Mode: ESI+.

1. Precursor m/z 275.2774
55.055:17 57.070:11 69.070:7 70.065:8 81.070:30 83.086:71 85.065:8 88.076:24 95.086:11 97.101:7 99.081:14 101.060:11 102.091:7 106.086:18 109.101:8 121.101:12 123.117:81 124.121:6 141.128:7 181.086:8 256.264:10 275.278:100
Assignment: Small ions: 70.065 C4H8N+, 69.070 C5H9+, 57.070 C4H9+, 55.055 C4H7+. No formula scored well. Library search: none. It comes off at 5.1 min.

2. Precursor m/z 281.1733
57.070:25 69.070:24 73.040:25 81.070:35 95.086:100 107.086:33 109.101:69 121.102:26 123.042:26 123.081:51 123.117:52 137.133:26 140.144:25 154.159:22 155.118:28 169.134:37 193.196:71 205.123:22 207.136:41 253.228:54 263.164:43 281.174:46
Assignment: Small ions: 140.144 C9H18N+, 137.133 C10H17+, 123.117 C9H15+, 123.081 C8H11O+, 121.102 C9H13+, 109.101 C8H13+, 107.086 C8H11+, 95.086 C7H11+, 81.070 C6H9+, 73.040 C2H5N2O+, 69.070 C5H9+, 57.070 C4H9+. No formula scored well. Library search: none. It comes off at 5.1 min.

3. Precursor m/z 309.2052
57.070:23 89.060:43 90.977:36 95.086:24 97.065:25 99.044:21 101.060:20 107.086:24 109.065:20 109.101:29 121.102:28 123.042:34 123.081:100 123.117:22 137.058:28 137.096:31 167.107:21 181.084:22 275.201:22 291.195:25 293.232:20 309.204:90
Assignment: Mass differences fit H2O to 291.195. Small ions: 137.096 C9H13O+, 123.117 C9H15+, 123.081 C8H11O+, 121.102 C9H13+, 109.101 C8H13+, 109.065 C7H9O+, 107.086 C8H11+, 101.060 C5H9O2+, 99.044 C5H7O2+, 97.065 C6H9O+, 95.086 C7H11+, 89.060 C4H9O2+, 57.070 C4H9+. No formula scored well. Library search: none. It comes off at 5.3 min.

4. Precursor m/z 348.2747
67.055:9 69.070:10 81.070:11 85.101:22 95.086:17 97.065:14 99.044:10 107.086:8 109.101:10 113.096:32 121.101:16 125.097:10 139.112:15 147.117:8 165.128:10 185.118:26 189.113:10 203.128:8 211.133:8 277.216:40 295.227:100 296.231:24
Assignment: A weak lead: FA 18:1;O3, C18H34O5, [M+NH4]+. It comes off at 5.1 min.
Assigned peaks: 295.227 C18H31O3+ (2 H2O + NH3 lost); 277.216 C18H29O2+ (H9NO3 lost); 203.128 C10H19O4+; 189.113 C9H17O4+; 185.118 C10H17O3+; 165.128 C11H17O+; 147.117 C11H15+; 139.112 C9H15O+; 125.097 C8H13O+; 121.101 C9H13+; 113.096 C7H13O+; 109.101 C8H13+; 107.086 C8H11+; 99.044 C5H7O2+; 97.065 C6H9O+; 95.086 C7H11+; 85.101 C6H13+; 81.070 C6H9+; 69.070 C5H9+; 67.055 C5H7+

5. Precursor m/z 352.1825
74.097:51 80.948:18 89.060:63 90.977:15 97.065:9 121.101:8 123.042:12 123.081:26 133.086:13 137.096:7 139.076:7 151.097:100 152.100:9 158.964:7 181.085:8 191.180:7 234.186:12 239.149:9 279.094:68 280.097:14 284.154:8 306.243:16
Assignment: Small ions: 151.097 C6H15O4+, 139.076 C8H11O2+, 137.096 C9H13O+, 133.086 C6H13O3+, 123.081 C8H11O+, 121.101 C9H13+, 97.065 C6H9O+, 89.060 C4H9O2+, 74.097 C4H12N+. No formula scored well. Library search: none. It comes off at 5.2 min.

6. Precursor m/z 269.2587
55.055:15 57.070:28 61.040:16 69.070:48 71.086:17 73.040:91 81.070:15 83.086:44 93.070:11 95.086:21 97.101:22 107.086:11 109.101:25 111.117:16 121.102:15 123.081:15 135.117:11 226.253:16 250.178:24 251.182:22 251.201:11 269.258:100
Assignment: C16H33N2O+; most likely C16H32N2O as [M+H]+. No structure assigned. It comes off at 5.2 min.
Assigned peaks: 269.258 C16H33N2O+ (precursor); 226.253 C15H32N+ (HNCO lost); 135.117 C10H15+; 123.081 C8H11O+; 121.102 C9H13+; 111.117 C8H15+; 109.101 C8H13+; 107.086 C8H11+; 97.101 C7H13+; 95.086 C7H11+; 93.070 C7H9+; 83.086 C6H11+; 81.070 C6H9+; 73.040 C2H5N2O+; 71.086 C5H11+; 69.070 C5H9+; 57.070 C4H9+; 55.055 C4H7+

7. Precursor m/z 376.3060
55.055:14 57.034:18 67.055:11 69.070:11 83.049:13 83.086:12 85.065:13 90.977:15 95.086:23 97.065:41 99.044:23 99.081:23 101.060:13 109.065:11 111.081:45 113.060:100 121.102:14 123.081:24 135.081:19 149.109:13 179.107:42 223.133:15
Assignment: C20H42NO5+; most likely C20H38O5 as [M+NH4]+. No structure assigned. It comes off at 5.1 min.
Assigned peaks: 179.107 C11H15O2+; 135.081 C9H11O+; 123.081 C8H11O+; 121.102 C9H13+; 113.060 C6H9O2+; 111.081 C7H11O+; 109.065 C7H9O+; 101.060 C5H9O2+; 99.081 C6H11O+; 99.044 C5H7O2+; 97.065 C6H9O+; 95.086 C7H11+; 85.065 C5H9O+; 83.086 C6H11+; 83.049 C5H7O+; 69.070 C5H9+; 67.055 C5H7+; 57.034 C3H5O+; 55.055 C4H7+

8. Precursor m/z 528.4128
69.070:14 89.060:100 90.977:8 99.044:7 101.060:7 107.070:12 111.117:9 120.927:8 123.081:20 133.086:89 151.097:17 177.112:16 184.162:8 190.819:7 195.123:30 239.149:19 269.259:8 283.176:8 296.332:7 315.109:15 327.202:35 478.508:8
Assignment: C26H58NO9+; most likely C26H54O9 as [M+NH4]+. No structure assigned. This scan alone may not settle the call. It comes off at 5.4 min.
Assigned peaks: 327.202 C14H31O8+; 283.176 C12H27O7+; 239.149 C10H23O6+; 195.123 C8H19O5+; 177.112 C8H17O4+; 151.097 C6H15O4+; 133.086 C6H13O3+; 123.081 C8H11O+; 111.117 C8H15+; 107.070 C4H11O3+; 101.060 C5H9O2+; 99.044 C5H7O2+; 89.060 C4H9O2+; 69.070 C5H9+
Chance of each structure for C26H54O9 [M+NH4]+: CCCCCCCCCCC(O)COCCOCCOCCOCCOCCOCCOCCO (0.11); OCCCCCCCCCCCCOCCOCCOCCOCCOCCOCCOCCO (in silico) (0.03); something else (0.86)

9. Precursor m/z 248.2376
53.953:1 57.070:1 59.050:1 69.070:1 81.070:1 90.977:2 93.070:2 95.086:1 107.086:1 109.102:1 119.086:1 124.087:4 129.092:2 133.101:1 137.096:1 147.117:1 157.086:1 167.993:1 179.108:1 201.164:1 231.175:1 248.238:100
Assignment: Tentative composition C17H30N+. It comes off at 5.4 min.

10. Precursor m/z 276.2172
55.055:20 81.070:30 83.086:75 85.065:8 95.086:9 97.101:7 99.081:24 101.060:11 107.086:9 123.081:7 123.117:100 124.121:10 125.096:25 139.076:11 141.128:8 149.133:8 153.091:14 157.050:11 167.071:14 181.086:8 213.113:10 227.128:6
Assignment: C14H30NO4+; most likely C14H26O4 as [M+NH4]+. No structure assigned. It comes off at 5.2 min.
Assigned peaks: 149.133 C11H17+; 141.128 C9H17O+; 139.076 C8H11O2+; 125.096 C8H13O+; 123.117 C9H15+; 123.081 C8H11O+; 107.086 C8H11+; 101.060 C5H9O2+; 99.081 C6H11O+; 97.101 C7H13+; 95.086 C7H11+; 85.065 C5H9O+; 83.086 C6H11+; 81.070 C6H9+; 55.055 C4H7+

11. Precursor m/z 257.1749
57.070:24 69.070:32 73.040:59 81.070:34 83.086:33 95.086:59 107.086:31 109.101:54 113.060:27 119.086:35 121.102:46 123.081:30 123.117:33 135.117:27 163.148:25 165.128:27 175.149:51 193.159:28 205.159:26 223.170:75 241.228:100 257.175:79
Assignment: Tentative composition C14H25O4+. It comes off at 5.3 min.
Assigned peaks: 257.175 C14H25O4+ (precursor); 193.159 C13H21O+ (CH2O2 + H2O lost); 175.149 C13H19+ (CH6O4 lost); 165.128 C11H17O+ (C3H8O3 lost); 163.148 C12H19+ (C2H6O4 lost); 135.117 C10H15+; 123.117 C9H15+; 123.081 C8H11O+; 121.102 C9H13+; 119.086 C9H11+; 113.060 C6H9O2+; 109.101 C8H13+; 107.086 C8H11+; 95.086 C7H11+; 83.086 C6H11+; 81.070 C6H9+; 69.070 C5H9+; 57.070 C4H9+

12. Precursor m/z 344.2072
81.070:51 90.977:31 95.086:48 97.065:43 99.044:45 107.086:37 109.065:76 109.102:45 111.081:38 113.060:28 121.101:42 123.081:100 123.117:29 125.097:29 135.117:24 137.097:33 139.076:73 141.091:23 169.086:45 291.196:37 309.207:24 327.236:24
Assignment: C17H30NO6+; most likely C17H26O6 as [M+NH4]+. No structure assigned. It comes off at 5.2 min.
Assigned peaks: 169.086 C9H13O3+; 141.091 C8H13O2+; 139.076 C8H11O2+; 137.097 C9H13O+; 135.117 C10H15+; 125.097 C8H13O+; 123.117 C9H15+; 123.081 C8H11O+; 121.101 C9H13+; 113.060 C6H9O2+; 111.081 C7H11O+; 109.102 C8H13+; 109.065 C7H9O+; 107.086 C8H11+; 99.044 C5H7O2+; 97.065 C6H9O+; 95.086 C7H11+; 81.070 C6H9+

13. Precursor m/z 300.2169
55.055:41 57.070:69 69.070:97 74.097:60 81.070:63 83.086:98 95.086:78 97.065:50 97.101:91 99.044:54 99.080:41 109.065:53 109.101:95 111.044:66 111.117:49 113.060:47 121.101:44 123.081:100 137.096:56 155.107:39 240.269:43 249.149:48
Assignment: Tentative composition C16H30NO4+. It comes off at 5.3 min.
Assigned peaks: 155.107 C9H15O2+; 137.096 C9H13O+; 123.081 C8H11O+; 121.101 C9H13+; 113.060 C6H9O2+; 111.117 C8H15+; 111.044 C6H7O2+; 109.101 C8H13+; 109.065 C7H9O+; 99.080 C6H11O+; 99.044 C5H7O2+; 97.101 C7H13+; 97.065 C6H9O+; 95.086 C7H11+; 83.086 C6H11+; 81.070 C6H9+; 69.070 C5H9+; 57.070 C4H9+; 55.055 C4H7+

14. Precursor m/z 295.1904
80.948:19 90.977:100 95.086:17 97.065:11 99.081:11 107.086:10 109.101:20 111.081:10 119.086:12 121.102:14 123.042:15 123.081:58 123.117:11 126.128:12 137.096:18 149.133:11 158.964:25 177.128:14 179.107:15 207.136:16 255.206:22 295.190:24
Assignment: Ion formula C17H27O4+; adduct and structure open. It comes off at 5.2 min.
Assigned peaks: 295.190 C17H27O4+ (precursor); 179.107 C11H15O2+; 177.128 C12H17O+; 149.133 C11H17+; 137.096 C9H13O+; 123.117 C9H15+; 123.081 C8H11O+; 121.102 C9H13+; 119.086 C9H11+; 111.081 C7H11O+; 109.101 C8H13+; 107.086 C8H11+; 99.081 C6H11O+; 97.065 C6H9O+; 95.086 C7H11+

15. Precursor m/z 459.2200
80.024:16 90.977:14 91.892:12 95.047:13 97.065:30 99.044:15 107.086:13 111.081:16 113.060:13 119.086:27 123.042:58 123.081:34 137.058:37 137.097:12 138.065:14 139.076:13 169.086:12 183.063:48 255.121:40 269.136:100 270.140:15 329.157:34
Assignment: Small ions: 139.076 C8H11O2+, 137.097 C9H13O+, 123.081 C8H11O+, 119.086 C9H11+, 113.060 C6H9O2+, 111.081 C7H11O+, 107.086 C8H11+, 99.044 C5H7O2+, 97.065 C6H9O+. Ranked ion formulas (unconfirmed): C20H36NaO10+ (93% of fragment height). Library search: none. It comes off at 5.1 min.

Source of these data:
Acquired on: Q Exactive
This injection: run type: blank
Project: Nicotine Feeding Response Metabolomics
Tags: nicotine, untargetted metabolomics
